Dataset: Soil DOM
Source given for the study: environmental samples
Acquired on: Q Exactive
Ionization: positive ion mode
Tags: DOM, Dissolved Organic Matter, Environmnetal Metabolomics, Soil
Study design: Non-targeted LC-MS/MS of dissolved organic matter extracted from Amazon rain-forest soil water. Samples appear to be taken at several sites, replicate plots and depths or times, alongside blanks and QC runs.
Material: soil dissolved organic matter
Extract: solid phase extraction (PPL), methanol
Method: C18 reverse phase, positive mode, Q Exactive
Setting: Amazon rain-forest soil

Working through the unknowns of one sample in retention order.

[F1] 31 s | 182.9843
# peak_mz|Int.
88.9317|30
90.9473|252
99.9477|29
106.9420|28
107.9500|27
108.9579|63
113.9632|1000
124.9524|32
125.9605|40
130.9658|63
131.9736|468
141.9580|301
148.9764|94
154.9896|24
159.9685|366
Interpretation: Reads as iron adduct ion (FeC5H7N2O2+).

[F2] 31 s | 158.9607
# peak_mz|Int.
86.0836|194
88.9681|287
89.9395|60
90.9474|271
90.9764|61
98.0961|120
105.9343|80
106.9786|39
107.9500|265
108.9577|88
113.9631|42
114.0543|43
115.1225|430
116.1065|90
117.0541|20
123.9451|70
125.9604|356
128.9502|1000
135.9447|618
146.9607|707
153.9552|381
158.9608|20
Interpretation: Likely inorganic or metal-containing ion.

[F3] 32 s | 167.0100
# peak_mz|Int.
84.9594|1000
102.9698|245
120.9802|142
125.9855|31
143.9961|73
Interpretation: Reads as calcium adduct ion (CaC3H8N2O2Na+).

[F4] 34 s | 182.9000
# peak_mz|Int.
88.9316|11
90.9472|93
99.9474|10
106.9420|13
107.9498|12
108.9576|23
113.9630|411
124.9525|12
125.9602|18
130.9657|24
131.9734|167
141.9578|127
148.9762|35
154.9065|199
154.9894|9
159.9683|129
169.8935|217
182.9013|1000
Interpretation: Likely inorganic or metal-containing ion.

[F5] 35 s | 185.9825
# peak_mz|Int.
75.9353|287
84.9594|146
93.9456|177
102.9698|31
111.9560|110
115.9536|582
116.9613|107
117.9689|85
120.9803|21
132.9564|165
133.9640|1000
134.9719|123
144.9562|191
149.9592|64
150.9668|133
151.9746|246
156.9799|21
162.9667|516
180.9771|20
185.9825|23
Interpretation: Likely inorganic or metal-containing ion.

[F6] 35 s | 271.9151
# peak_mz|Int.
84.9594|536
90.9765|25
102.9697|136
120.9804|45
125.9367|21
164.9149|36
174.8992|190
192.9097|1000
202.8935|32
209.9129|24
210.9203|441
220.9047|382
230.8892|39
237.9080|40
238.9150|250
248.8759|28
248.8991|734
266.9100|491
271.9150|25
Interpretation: Likely inorganic or metal-containing ion.

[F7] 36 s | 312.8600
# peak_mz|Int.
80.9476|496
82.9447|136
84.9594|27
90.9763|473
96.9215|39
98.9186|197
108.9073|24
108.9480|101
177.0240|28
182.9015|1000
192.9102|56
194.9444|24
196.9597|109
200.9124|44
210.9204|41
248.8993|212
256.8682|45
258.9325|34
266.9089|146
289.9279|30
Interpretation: Likely inorganic or metal-containing ion.

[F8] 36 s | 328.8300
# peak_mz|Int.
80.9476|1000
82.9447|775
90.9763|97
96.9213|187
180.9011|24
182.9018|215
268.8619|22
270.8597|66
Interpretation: Likely inorganic or metal-containing ion.

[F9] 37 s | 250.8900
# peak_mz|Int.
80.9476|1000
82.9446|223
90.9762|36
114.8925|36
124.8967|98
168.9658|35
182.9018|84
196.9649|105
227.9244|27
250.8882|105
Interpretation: Likely inorganic or metal-containing ion.

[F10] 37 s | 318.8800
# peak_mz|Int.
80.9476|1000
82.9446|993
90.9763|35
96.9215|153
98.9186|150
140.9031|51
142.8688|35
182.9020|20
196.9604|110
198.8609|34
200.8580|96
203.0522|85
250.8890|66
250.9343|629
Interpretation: Likely inorganic or metal-containing ion.

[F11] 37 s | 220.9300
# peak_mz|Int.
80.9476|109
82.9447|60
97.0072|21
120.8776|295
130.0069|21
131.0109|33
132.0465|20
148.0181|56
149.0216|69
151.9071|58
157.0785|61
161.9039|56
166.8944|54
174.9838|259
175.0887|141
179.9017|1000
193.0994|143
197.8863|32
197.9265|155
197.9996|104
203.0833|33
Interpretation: Likely inorganic or metal-containing ion. This scan alone may not settle the call.

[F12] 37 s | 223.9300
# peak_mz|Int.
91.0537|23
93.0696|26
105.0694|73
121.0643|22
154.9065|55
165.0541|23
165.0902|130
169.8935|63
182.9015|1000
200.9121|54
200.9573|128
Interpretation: Likely inorganic or metal-containing ion.

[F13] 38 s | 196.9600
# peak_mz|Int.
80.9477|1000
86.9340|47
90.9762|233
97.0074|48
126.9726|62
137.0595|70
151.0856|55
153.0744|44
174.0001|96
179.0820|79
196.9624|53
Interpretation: Likely inorganic or metal-containing ion.

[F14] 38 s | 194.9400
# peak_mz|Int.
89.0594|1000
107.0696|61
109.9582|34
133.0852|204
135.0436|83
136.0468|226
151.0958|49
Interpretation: Unassigned.

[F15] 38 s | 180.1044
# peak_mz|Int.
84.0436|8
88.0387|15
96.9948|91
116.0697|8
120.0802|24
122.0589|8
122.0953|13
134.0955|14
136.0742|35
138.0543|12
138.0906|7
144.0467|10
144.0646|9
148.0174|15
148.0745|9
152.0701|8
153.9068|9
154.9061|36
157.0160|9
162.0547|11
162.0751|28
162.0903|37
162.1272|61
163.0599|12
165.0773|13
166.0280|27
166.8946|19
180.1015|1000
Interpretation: Unknown.

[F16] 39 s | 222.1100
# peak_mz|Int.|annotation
84.0438|25|C4H6NO+
91.0540|46|C7H7+
107.0488|9|C7H7O+
117.0695|7|C9H9+
119.0486|133|C8H7O+
119.0846|10|C9H11+
126.0540|46|C6H8NO2+ loss of C6H8O
135.0431|42|C8H7O2+ loss of C4H9NO
138.0543|71|C7H8NO2+ loss of C5H8O
144.0643|25|C6H10NO3+ loss of C6H6
145.0637|33|C10H9O+ loss of C2H7NO2
162.0897|13|C10H12NO+ loss of C2H4O2
163.0382|174|C9H7O3+ loss of C3H9N
163.0747|181|C10H11O2+ loss of C2H5NO
164.0712|9|
167.8926|12|
168.0638|11|
168.9734|12|
176.0689|36|C10H10NO2+ loss of C2H6O
178.0847|30|C10H12NO2+ loss of C2H4O
178.1214|140|C11H16NO+ loss of CO2
180.9011|183|
198.8849|10|
204.0623|9|
204.0857|17|
204.1009|30|C12H14NO2+ loss of H2O
204.1378|11|
222.1110|1000|precursor
Interpretation: C12H16NO3+; most likely C12H15NO3 as [M+H]+. No structure assigned.

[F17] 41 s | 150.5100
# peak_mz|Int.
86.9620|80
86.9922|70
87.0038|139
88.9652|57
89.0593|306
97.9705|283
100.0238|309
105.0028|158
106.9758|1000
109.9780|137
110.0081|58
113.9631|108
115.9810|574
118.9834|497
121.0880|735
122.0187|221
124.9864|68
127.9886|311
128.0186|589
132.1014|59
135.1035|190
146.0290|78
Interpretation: No annotation.

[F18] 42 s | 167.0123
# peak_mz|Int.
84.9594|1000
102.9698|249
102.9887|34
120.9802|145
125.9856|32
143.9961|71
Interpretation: Likely inorganic or metal-containing ion.

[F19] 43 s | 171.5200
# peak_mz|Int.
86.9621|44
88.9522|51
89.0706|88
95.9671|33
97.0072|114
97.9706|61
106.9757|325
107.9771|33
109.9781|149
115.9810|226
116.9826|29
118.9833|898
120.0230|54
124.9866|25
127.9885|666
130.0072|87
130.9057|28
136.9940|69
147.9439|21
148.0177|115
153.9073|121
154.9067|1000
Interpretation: Likely inorganic or metal-containing ion.
